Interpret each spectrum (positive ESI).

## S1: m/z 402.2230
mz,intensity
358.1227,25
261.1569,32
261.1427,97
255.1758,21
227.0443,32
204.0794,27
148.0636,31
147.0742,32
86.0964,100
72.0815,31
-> Ion formula probably C18H32N3O7+. RT 9.4 min.

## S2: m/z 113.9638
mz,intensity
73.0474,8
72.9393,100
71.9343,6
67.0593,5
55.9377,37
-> Likely inorganic or metal-containing ion. RT 9.4 min.

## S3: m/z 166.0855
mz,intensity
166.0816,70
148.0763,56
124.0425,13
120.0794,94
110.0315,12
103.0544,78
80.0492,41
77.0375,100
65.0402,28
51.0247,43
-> Mass differences fit H2O to 148.0763, CH2O2 to 120.0794. Small ions: 103.0544 C8H7+, 80.0492 C5H6N+. RT 9.4 min.

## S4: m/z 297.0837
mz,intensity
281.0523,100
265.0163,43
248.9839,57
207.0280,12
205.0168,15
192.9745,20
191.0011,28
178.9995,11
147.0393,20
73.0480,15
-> Likely siloxane background ion. RT 9.4 min.

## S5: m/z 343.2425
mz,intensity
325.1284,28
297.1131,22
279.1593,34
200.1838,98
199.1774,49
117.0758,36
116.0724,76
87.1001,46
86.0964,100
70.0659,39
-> Ion formula probably C17H32N3O4+. What was isolated is the M+1 isotope of that ion. RT 9.4 min.

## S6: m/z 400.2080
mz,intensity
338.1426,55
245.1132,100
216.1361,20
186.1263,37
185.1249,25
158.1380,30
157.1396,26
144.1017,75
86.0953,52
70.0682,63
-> Unassigned. RT 9.4 min.

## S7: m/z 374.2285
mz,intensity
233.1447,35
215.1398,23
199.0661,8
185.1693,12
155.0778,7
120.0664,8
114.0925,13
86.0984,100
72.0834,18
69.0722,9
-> Likely formula C17H31N3O6 ([M+H]+, ion C17H32N3O6+). Much of the strong signal is not assigned to this ion. RT 9.4 min.

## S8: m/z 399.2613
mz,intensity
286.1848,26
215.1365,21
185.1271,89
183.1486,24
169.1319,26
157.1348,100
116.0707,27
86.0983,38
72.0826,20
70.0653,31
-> Small ions: 157.1348 C8H17N2O+, 116.0707 C5H10NO2+, 70.0653 C4H8N+. Often a marker: 70.0653 (proline immonium); isomers are possible. RT 9.4 min.

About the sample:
Source given for the study: vinegar
Instrument: Agilent 5977B,  TripleTOF5600
Material: commercial vinegar
Data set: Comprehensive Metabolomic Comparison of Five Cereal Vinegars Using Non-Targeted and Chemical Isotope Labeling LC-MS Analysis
